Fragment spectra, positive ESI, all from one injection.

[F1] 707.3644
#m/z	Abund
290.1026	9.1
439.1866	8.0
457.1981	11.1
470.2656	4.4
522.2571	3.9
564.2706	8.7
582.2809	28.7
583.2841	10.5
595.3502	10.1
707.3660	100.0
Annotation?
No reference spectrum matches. Formula candidates: C38H51N4O9+ (97% of fragment height). RT = 4.8 min

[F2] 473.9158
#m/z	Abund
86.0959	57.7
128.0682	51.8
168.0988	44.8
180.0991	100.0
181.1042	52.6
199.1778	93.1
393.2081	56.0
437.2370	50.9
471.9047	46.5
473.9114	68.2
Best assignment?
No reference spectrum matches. No confident formula. Low-mass fragments fit 86.0959 C5H12N+. Commonly read as 86.0959 (leucine or isoleucine immonium), though other structures fit. RT = 4.0 min

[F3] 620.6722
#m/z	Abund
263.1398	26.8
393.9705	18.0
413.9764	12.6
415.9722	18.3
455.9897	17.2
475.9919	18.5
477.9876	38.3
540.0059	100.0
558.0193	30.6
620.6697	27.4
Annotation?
Reads as inorganic or metal-containing ion. This scan alone may not settle the call. RT = 4.2 min

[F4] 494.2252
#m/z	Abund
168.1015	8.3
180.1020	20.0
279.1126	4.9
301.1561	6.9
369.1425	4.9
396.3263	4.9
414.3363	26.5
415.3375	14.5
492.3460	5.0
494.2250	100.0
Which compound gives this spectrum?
C25H33N3NaO6+; most likely C25H33N3O6 as [M+Na]+. No structure assigned. Class: Tetrapyrroles and derivatives. This ion alone may not settle the call. RT = 4.3 min.
Peaks: 168.1015 C9H14NO2+; 180.1020 C10H14NO2+; 279.1126 C17H15N2O2+; 494.2250 C25H33N3NaO6+ precursor

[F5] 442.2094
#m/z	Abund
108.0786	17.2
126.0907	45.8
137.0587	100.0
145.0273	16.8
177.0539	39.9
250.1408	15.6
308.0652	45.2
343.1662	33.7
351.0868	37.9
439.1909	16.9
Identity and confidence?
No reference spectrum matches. No confident formula. RT = 4.6 min

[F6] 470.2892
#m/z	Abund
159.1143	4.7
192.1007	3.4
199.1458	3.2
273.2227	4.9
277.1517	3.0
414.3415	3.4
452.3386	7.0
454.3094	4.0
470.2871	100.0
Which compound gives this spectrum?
Composition C26H41NNaO5+; not identified further. This ion alone may not settle the call. RT = 5.0 min

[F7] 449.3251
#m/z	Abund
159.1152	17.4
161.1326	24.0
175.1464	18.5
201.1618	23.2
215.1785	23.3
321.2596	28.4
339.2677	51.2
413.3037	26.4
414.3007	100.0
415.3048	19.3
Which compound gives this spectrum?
Best ion formula, uncertain: C27H45O5+. RT = 5.2 min.
Structure candidates for C27H44O5 [M+H]+, most likely first: 0.13 CC(CCC(=O)OCC(O)CO)C1CCC2C3CC=C4CC(O)CCC4(C)C3CCC12C (in silico); 0.87 something else
Peaks: 159.1152 C12H15+; 161.1326 C12H17+; 175.1464 C13H19+; 201.1618 C15H21+; 215.1785 C16H23+; 321.2596 C17H37O5+; 339.2677 C24H35O+; 413.3037 C27H41O3+

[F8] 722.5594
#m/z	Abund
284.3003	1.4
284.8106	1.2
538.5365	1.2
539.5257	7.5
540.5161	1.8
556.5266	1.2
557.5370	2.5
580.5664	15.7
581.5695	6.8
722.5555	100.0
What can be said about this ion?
Tentatively the lipid HexCer 34:1;O2 (C40H77NO8, [M+Na]+). This ion alone may not settle the call. RT = 9.7 min.
Peaks: 556.5266 C34H70NO4+; 580.5664 C37H74NO3+; 722.5555 C40H77NNaO8+ precursor

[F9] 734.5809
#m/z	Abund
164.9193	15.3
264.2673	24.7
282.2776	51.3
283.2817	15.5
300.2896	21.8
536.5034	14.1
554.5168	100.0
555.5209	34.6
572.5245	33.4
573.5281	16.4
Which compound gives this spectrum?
Composition C40H80NO10+; not identified further. Class: Sphingolipids. RT = 9.1 min.
Peaks: 264.2673 C18H34N+; 282.2776 C18H36NO+; 300.2896 C18H38NO2+; 536.5034 C34H66NO3+; 572.5245 C34H70NO5+

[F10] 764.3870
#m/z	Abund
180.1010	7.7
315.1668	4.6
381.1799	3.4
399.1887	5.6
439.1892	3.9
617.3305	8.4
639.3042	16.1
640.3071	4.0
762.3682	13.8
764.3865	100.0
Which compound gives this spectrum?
Best ion formula, uncertain: C40H54N5O10+. RT = 4.4 min.
Structure candidates for C40H53N5O10 [M+H]+, most likely first: 0.40 succinyl-Leu-Leu-Val-Tyr-7-amino-4-methylcoumarin, Cc1cc(=O)oc2cc(NC(=O)C(Cc3ccc(O)cc3)NC(=O)C(NC(=O)C(CC(C)C)NC(=O)C(CC(C)C)NC(=O)CCC(=O)O)C(C)C)ccc12; 0.60 something else
Peaks: 180.1010 C10H14NO2+; 399.1887 C22H27N2O5+; 439.1892 C29H27O4+; 639.3042 C38H43N2O7+; 764.3865 C40H54N5O10+ precursor

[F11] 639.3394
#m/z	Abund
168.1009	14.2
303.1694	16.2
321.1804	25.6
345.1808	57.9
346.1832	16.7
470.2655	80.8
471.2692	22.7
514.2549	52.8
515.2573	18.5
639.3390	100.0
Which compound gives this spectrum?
C34H47N4O8+; most likely C34H46N4O8 as [M+H]+. No structure assigned. Class: Tetrapyrroles and derivatives. RT = 3.9 min.
Peaks: 168.1009 C9H14NO2+; 303.1694 C17H23N2O3+; 639.3390 C34H47N4O8+ precursor

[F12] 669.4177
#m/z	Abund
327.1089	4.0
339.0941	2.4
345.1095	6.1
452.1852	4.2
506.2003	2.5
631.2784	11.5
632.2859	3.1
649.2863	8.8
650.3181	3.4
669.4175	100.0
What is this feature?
Composition C34H62NaO11+; not identified further. This ion alone may not settle the call. RT = 6.6 min

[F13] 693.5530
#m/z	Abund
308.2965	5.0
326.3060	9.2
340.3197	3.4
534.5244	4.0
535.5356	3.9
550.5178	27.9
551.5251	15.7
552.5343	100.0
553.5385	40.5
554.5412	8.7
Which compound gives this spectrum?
Tentatively the lipid PE-Cer 35:0;O3 (C37H77N2O7P, [M+H]+). RT = 6.7 min.
Peaks: 550.5178 C35H68NO3+; 552.5343 C35H70NO3+

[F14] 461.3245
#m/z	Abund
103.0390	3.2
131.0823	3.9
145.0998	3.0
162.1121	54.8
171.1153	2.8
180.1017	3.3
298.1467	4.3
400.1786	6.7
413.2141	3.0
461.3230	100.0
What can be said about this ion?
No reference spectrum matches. No confident formula. Low-mass fragments fit 162.1121 C7H16NO3+, 145.0998 C11H13+, 103.0390 C4H7O3+. RT = 5.1 min

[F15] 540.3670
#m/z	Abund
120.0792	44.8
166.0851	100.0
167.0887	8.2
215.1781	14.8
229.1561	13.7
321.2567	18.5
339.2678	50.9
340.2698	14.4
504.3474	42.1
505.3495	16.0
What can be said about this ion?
[M+H]+ of C33H49NO5, probably Phe-DCA, CC(CCC(=O)NC(Cc1ccccc1)C(=O)O)C1CCC2C3CCC4CC(O)CCC4(C)C3CC(O)C12C. Class: Steroids and steroid derivatives. RT = 6.2 min.
Structure candidates for C33H49NO5 [M+H]+, most likely first: 0.71 Phe-DCA, CC(CCC(=O)NC(Cc1ccccc1)C(=O)O)C1CCC2C3CCC4CC(O)CCC4(C)C3CC(O)C12C; 0.04 Phenylalanine conjugated chenodeoxycholic acid, CC(CCC(=O)NC(Cc1ccccc1)C(=O)O)C1CCC2C3C(O)CC4CC(O)CCC4(C)C3CCC12C; 0.25 something else
Peaks: 120.0792 C8H10N+ phenylalanine immonium; 166.0851 C9H12NO2+ (piece *NC(Cc1ccccc1)C(=O)O); 215.1781 C16H23+; 229.1561 C16H21O+; 321.2567 C24H33+; 339.2678 C24H35O+; 504.3474 C33H46NO3+

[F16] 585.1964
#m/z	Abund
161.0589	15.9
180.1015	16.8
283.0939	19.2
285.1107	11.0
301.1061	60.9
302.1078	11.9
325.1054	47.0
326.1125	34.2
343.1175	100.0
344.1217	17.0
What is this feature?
Best ion formula, uncertain: C30H33O12+. RT = 4.3 min.
Peaks: 161.0589 C10H9O2+; 283.0939 C17H15O4+; 285.1107 C17H17O4+; 301.1061 C17H17O5+; 325.1054 C19H17O5+; 326.1125 C19H18O5+•; 343.1175 C19H19O6+

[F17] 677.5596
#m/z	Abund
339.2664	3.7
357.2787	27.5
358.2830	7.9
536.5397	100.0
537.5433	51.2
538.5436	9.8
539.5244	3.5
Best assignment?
Probably PE-Cer 35:0;O2, C37H77N2O6P, as [M+H]+. This scan alone may not settle the call. RT = 9.6 min.
Peaks: 357.2787 C24H37O2+; 536.5397 C35H70NO2+

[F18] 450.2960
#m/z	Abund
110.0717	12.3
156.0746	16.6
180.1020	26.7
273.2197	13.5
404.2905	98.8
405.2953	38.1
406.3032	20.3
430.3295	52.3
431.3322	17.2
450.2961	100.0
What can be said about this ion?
Best ion formula, uncertain: C27H41NNaO3+. This ion alone may not settle the call. RT = 4.5 min.
Peaks: 180.1020 C10H14NO2+; 273.2197 C19H29O+; 404.2905 C26H39NNaO+; 406.3032 C26H41NNaO+; 450.2961 C27H41NNaO3+ precursor

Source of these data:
Source: Homo sapiens
Instrument: maXis
Preparation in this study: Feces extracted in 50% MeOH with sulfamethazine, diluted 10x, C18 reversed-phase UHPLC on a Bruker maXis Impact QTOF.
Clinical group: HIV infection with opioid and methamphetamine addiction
Material: feces
Extract: 50% methanol
Method: C18 RP-UHPLC, Bruker maXis Impact
Treatment: no buffer
Data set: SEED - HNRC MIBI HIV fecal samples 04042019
